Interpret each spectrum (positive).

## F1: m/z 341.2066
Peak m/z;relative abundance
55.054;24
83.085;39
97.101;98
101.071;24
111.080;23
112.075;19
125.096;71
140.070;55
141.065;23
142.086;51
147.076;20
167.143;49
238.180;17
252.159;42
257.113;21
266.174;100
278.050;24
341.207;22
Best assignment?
Tentative composition C20H30NaO3+. The call may need more than this one scan. Much of the strong signal is not assigned to this ion. tR 4.4 min.

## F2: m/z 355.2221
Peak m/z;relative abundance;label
90.055;12;C3H8NO2+
95.085;11;C7H11+
97.101;39;C7H13+
125.096;60;C8H13O+
141.065;24;C6H9N2O2+
142.086;31;C7H12NO2+
151.148;13;C11H19+
167.143;21;C11H19O+ (C7H12N2O4 lost)
169.158;48;C11H21O+ (C7H10N2O4 lost)
186.076;20;C8H12NO4+ (C10H19NO lost)
187.071;37;C7H11N2O4+ (C11H20O lost)
203.070;11;
211.107;10;C10H15N2O3+ (C8H16O2 lost)
248.164;10;C15H22NO2+ (C3H9NO3 lost)
266.174;100;C15H24NO3+ (C3H7NO2 lost)
267.178;10;
284.185;18;C15H26NO4+ (C3H5NO lost)
355.221;42;C18H31N2O5+ (precursor)
What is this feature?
Tentative composition C18H31N2O5+. A better scan would help confirm this. tR 4.4 min.

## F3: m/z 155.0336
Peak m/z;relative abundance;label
53.039;5;C4H5+ (C3H2O4 lost)
58.065;7;
67.054;6;C5H7+ (C2O4 lost)
81.033;21;C5H5O+ (C2H2O3 lost)
81.070;7;
95.049;5;
95.085;4;
109.028;92;C6H5O2+ (CH2O2 lost)
109.065;6;
109.101;6;
110.032;5;
113.963;10;
127.039;58;C6H7O3+ (CO lost)
131.974;6;
137.023;100;C7H5O3+ (H2O lost)
137.059;8;
138.027;5;
155.034;15;C7H7O4+ (precursor)
What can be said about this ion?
C7H7O4+; most likely C7H6O4 as [M+H]+. No structure assigned. tR 4.5 min.

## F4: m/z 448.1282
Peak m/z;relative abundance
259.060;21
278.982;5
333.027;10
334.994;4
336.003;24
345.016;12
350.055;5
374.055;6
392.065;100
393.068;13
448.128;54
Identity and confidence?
Ranked ion formulas (unconfirmed): C18H28NO8P2+ (score 0.19, explains 81%). Losses from the precursor: C4H8 to 392.065. tR 4.5 min.

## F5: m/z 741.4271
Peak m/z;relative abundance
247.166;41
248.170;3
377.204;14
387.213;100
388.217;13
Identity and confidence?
Ranked ion formulas (unconfirmed): C39H62N2NaO10+ (score 0.21, explains 94%). tR 4.5 min.

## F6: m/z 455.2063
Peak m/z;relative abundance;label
79.054;17;C6H7+
91.054;4;C7H7+
93.070;4;C7H9+
107.049;16;C7H7O+
107.085;18;C8H11+
133.101;5;C10H13+
135.080;12;C9H11O+
145.064;4;C10H9O+
161.096;6;C11H13O+
173.059;7;C11H9O2+
174.067;14;C11H10O2+•
179.106;4;C11H15O2+
203.106;4;C13H15O2+
339.194;4;C22H27O3+ (C4H4O4 lost)
383.222;6;C24H31O4+ (C2O3 lost)
411.177;8;
437.195;8;C26H29O6+ (H2O lost)
455.205;100;C26H31O7+ (precursor)
Which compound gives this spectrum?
Tentative composition C26H31O7+. tR 4.5 min.
Chance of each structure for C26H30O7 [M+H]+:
- Bulgarialactone D, CCC(C)C=CC=CC=CC(=O)C=C(O)C1=C2CC3=C(COC(CO)C3)C(=O)C2(C)OC1=O, p=0.14
- CC(O)CC1=CC2=CC(=O)C3(C)OC(=O)C(C(=O)C=CC=CC=CC(C)C(C)O)C3C2=CO1 (in silico), p=0.04
- other, p=0.82

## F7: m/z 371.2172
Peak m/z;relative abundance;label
55.054;24;C4H7+
69.070;21;C5H9+
95.085;16;C7H11+
97.101;100;C7H13+
113.096;16;C7H13O+
115.086;18;
123.080;26;C8H11O+
141.066;30;
141.091;21;C8H13O2+
142.086;24;
161.092;18;
165.127;24;C11H17O+
264.159;14;
266.175;26;
282.169;19;
300.180;18;
335.194;19;
371.217;23;C21H32NaO4+ (precursor)
Annotation?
Tentative composition C21H32NaO4+. A better scan would help confirm this. tR 4.7 min.

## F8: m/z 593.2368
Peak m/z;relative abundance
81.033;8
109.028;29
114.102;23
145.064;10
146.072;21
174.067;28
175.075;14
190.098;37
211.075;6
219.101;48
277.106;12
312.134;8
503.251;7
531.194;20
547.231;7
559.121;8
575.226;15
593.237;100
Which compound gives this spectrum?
Ranked ion formulas (unconfirmed): C34H33N4O6+ (score 0.13, explains 84%). Losses from the precursor: H2O to 575.226, CH2O2 to 547.231. Fragments with one fitting formula: 114.102 C5H12N3+, 109.028 C6H5O2+, 81.033 C5H5O+. tR 4.8 min.

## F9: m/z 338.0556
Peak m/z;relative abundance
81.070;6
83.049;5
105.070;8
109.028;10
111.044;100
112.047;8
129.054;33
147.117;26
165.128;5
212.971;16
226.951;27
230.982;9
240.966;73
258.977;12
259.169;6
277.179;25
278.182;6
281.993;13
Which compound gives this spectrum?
Likely inorganic or metal-containing ion. A better scan would help confirm this. tR 4.8 min.

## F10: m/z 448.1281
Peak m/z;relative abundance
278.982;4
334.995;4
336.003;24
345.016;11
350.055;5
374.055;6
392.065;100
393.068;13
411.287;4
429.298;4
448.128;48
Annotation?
Likely metal adduct ion. tR 4.9 min.

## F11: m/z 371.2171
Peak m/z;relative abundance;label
55.054;23;C4H7+
69.070;23;C5H9+
90.055;14;
95.085;16;C7H11+
97.101;100;C7H13+
113.096;17;C7H13O+
115.086;17;
123.080;29;C8H11O+
141.066;29;
141.091;21;C8H13O2+
142.086;20;
161.092;16;
165.127;23;C11H17O+
264.159;13;
282.169;21;
300.180;19;
335.195;20;
371.216;43;C21H32NaO4+ (precursor)
Which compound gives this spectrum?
C21H32NaO4+; most likely C21H32O4 as [M+Na]+. No structure assigned. A better scan would help confirm this. tR 4.9 min.

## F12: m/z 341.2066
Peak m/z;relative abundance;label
55.054;14;C4H7+
83.085;14;C6H11+
90.055;16;C3H8NO2+
95.085;11;C7H11+
97.101;80;C7H13+
125.096;100;C8H13O+
128.070;20;C6H10NO2+
156.102;42;C8H14NO2+ (C9H15NO3 lost)
167.143;16;C11H19O+ (C6H10N2O4 lost)
169.158;12;C11H21O+ (C6H8N2O4 lost)
197.092;13;C9H13N2O3+ (C8H16O2 lost)
224.164;26;C13H22NO2+ (C4H7NO3 lost)
252.159;83;C14H22NO3+ (C3H7NO2 lost)
270.169;16;C14H24NO4+ (C3H5NO lost)
278.049;17;
296.139;22;
301.075;94;
341.209;14;C17H29N2O5+ (precursor)
Annotation?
Tentative composition C17H29N2O5+. tR 5.0 min.

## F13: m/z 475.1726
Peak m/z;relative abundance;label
205.086;4;
206.089;4;
296.065;100;C15H13NaO5+•
297.069;11;
378.050;5;
434.112;4;
475.171;23;C26H28NaO7+ (precursor)
Identity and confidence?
Tentative composition C26H28NaO7+. tR 5.0 min.

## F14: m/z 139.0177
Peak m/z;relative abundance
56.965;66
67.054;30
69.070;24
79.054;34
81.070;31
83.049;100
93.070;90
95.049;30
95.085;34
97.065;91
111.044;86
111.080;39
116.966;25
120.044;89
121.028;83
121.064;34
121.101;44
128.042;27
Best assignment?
Probably not a sample metabolite as such: calcium adduct ion, CaC4H7N2O+. A better scan would help confirm this. tR 5.0 min.

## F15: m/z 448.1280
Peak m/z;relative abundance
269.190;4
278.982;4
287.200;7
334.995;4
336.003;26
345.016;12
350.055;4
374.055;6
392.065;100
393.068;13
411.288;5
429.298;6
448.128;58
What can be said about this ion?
Likely metal adduct ion. tR 5.0 min.

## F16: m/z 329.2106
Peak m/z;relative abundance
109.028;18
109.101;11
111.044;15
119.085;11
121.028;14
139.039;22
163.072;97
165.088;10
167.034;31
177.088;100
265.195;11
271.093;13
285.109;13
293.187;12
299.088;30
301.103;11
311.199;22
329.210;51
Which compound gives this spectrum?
Tentative composition C21H29O3+. Much of the strong signal is not assigned to this ion. tR 5.0 min.

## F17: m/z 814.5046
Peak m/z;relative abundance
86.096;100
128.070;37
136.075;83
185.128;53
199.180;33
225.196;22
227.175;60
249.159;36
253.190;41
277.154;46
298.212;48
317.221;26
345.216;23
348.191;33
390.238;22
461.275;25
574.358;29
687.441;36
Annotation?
Fragments with one fitting formula: 136.075 C8H10NO+, 128.070 C6H10NO2+, 86.096 C5H12N+. Often a marker: 136.075 (tyrosine immonium), 86.096 (leucine or isoleucine immonium); isomers are possible. tR 5.1 min.

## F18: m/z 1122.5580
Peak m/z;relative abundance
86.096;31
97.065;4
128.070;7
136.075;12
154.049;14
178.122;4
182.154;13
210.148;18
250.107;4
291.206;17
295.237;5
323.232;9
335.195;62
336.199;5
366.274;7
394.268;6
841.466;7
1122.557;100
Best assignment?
Fragments with one fitting formula: 154.049 C7H8NO3+, 136.075 C8H10NO+, 128.070 C6H10NO2+, 97.065 C6H9O+, 86.096 C5H12N+. Often a marker: 136.075 (tyrosine immonium), 86.096 (leucine or isoleucine immonium); isomers are possible. tR 5.1 min.

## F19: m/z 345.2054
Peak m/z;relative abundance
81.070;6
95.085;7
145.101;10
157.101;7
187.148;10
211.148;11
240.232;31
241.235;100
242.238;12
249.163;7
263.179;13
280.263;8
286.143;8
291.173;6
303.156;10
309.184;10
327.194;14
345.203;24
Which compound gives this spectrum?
C21H29O4+; most likely C21H28O4 as [M+H]+. No structure assigned. Much of the strong signal is not assigned to this ion. tR 5.1 min.

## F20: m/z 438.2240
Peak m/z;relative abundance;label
81.070;1;C6H9+
82.065;1;C5H8N+
86.096;3;C5H12N+
95.085;1;C7H11+
109.101;1;C8H13+
113.059;1;C6H9O2+
121.101;1;C9H13+
128.070;7;C6H10NO2+
133.101;1;C10H13+
136.075;3;C8H10NO+
161.096;2;C11H13O+
177.088;1;C9H14NaO2+
199.180;2;
210.037;4;C7H9NNaO5+
227.175;2;
394.198;22;C22H29NNaO4+ (C2H4O lost)
395.201;3;
438.224;100;C24H33NNaO5+ (precursor)
Annotation?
C24H33NNaO5+; most likely C24H33NO5 as [M+Na]+. No structure assigned. A better scan would help confirm this. tR 5.1 min.

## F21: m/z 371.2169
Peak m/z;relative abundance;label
55.054;25;C4H7+
69.070;33;C5H9+
95.085;19;C7H11+
97.101;100;C7H13+
113.096;16;C7H13O+
114.102;36;
115.086;19;
123.080;30;C8H11O+
141.066;30;
141.091;20;C8H13O2+
142.086;20;
161.092;17;
165.127;23;C11H17O+
282.169;20;
287.200;29;C19H27O2+ (C2H5NaO2 lost)
300.180;19;
335.196;24;
371.217;27;C21H32NaO4+ (precursor)
What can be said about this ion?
Tentative composition C21H32NaO4+. Another ion of the same compound would help confirm this. tR 5.1 min.

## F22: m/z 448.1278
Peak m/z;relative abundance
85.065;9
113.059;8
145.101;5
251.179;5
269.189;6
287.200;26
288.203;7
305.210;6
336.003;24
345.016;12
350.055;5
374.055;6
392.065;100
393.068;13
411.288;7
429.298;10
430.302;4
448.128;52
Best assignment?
Likely metal adduct ion. tR 5.2 min.

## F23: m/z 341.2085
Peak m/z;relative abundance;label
69.070;20;C5H9+
81.070;31;C6H9+
95.085;27;C7H11+
97.065;31;C6H9O+
97.101;67;C7H13+
107.049;27;C7H7O+
107.085;25;C8H11+
109.101;36;C8H13+
121.101;19;C9H13+
125.096;77;C8H13O+
135.044;42;C8H7O2+
135.117;22;C10H15+
151.039;49;C8H7O3+ (C12H23Na lost)
203.106;24;C13H15O2+ (C7H15NaO lost)
224.164;23;
252.159;69;
278.050;19;
341.210;100;C20H30NaO3+ (precursor)
Identity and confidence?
Tentative composition C20H30NaO3+. Possibly formed in the source. tR 5.2 min.

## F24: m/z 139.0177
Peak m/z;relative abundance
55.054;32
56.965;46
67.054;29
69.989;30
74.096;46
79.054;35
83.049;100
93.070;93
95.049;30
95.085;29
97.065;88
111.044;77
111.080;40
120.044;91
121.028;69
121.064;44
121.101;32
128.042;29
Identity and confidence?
Probably not a sample metabolite as such: calcium adduct ion, CaC4H7N2O+. A better scan would help confirm this. tR 5.5 min.

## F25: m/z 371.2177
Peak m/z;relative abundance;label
55.054;9;C4H7+
69.070;8;C5H9+
97.101;36;C7H13+
113.096;6;C7H13O+
115.086;6;
123.080;9;C8H11O+
141.065;11;
141.091;7;C8H13O2+
142.086;7;
161.092;5;
163.036;31;C7H8NaO3+
165.127;8;C11H17O+
231.171;21;C14H24NaO+ (C7H8O3 lost)
264.159;5;
282.169;7;
300.180;6;
335.196;8;
371.218;100;C21H32NaO4+ (precursor)
What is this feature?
C21H32NaO4+; most likely C21H32O4 as [M+Na]+. No structure assigned. A better scan would help confirm this. tR 5.6 min.

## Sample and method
Organism: Alternaria
Acquired on: Q Exactive
Preparation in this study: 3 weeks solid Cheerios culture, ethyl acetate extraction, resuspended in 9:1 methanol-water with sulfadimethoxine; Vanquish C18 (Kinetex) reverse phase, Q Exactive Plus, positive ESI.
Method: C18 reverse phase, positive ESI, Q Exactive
Extract: ethyl acetate
Time: 3 weeks
Material: fungal culture extract
Data set: Chemical and Genetic Fungal Diversity
